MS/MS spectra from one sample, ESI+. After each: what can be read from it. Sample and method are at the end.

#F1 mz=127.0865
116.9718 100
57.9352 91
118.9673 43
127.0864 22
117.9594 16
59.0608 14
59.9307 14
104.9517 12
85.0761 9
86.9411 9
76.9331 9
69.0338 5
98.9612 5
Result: Ion C6H11N2O+, likely [M+H]+ of C6H10N2O; structure open. Much of the strong signal is not assigned to this ion. It comes off at 8.7 min.

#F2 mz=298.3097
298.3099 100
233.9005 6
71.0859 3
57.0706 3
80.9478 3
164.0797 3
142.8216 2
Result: Composition C19H40NO+; not identified further. It comes off at 8.6 min.

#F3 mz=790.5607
184.0730 100 C5H15NO4P+
185.0762 18
86.0963 17 C5H12N+
95.0852 15 C7H11+
605.5499 14 C39H73O4+ loss of C3H8NO6P
69.0702 7 C5H9+
83.0856 7 C6H11+
81.0699 7 C6H9+
85.1009 6 C6H13+
57.0703 6 C4H9+
71.0858 5 C5H11+
352.2840 4 C21H38NO3+
Result: Ion C42H81NO10P+, likely [M+H]+ of C42H80NO10P; structure open. It comes off at 8.5 min.

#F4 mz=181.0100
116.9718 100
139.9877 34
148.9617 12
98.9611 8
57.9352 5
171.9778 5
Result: Reads as inorganic or metal-containing ion. It comes off at 8.5 min.

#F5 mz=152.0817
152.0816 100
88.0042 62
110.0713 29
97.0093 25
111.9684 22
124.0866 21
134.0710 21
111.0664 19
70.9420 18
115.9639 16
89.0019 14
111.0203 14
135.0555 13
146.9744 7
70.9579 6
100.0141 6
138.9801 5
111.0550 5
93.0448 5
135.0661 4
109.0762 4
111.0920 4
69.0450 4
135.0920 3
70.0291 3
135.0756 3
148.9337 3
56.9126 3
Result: Tentative composition C7H10N3O+. It comes off at 8.8 min.

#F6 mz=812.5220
184.0731 100
120.9659 30
164.0088 13 C2H8NNaO4P+
207.9973 13 C3H8NNaO6P+
59.0495 9 C3H7O+
322.3075 7 C19H41NNaO+
238.0877 7
81.0697 7 C6H9+
203.7638 7
71.9111 6
70.0407 6
Result: Tentative composition C45H76NNaO8P+. This ion alone may not settle the call. It comes off at 8.7 min.

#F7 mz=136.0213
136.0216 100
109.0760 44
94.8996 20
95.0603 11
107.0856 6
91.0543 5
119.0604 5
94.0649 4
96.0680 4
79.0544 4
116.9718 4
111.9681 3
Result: Unassigned. It comes off at 8.6 min.

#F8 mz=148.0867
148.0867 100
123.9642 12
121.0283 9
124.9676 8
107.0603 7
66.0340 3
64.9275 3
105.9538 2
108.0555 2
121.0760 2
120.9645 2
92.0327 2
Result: Tentative composition C8H10N3+. It comes off at 8.6 min.

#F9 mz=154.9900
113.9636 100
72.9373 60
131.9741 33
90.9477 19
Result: Reads as inorganic or metal-containing ion. It comes off at 8.6 min.

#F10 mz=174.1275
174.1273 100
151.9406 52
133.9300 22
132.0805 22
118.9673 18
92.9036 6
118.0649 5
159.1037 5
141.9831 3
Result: Composition C12H16N+; not identified further. This scan alone may not settle the call. It comes off at 8.5 min.

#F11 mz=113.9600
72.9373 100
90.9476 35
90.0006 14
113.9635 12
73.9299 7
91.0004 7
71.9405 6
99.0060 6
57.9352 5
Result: Reads as inorganic or metal-containing ion. It comes off at 8.5 min.

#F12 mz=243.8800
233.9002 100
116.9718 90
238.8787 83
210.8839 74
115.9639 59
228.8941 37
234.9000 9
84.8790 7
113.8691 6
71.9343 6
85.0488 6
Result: Reads as inorganic or metal-containing ion. It comes off at 8.7 min.

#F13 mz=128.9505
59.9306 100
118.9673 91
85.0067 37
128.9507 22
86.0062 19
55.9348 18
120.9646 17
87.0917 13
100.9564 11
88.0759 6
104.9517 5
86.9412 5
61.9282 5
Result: Reads as inorganic or metal-containing ion. It comes off at 8.6 min.

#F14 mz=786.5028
184.0732 100
164.0082 32 C2H8NNaO4P+
120.9659 29
185.0765 14
86.0964 7 C5H12N+
95.0854 4 C7H11+
Result: Tentative composition C43H74NNaO8P+. It comes off at 8.6 min.

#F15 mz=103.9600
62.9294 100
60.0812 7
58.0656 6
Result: Reads as inorganic or metal-containing ion. This scan alone may not settle the call. It comes off at 8.7 min.

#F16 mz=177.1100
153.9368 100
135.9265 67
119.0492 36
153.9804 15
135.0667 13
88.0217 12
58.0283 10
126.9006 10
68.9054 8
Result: No annotation. It comes off at 8.6 min.

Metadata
Species: Mus musculus
Instrument: Q Exactive
Preparation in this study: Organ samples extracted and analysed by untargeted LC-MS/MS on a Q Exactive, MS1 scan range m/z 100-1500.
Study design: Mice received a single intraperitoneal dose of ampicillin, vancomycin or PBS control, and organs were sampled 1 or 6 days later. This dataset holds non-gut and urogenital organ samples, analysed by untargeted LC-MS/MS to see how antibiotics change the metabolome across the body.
Material: lung
Sex: female
Data set: ABX 3D Mouse Plates 22-28
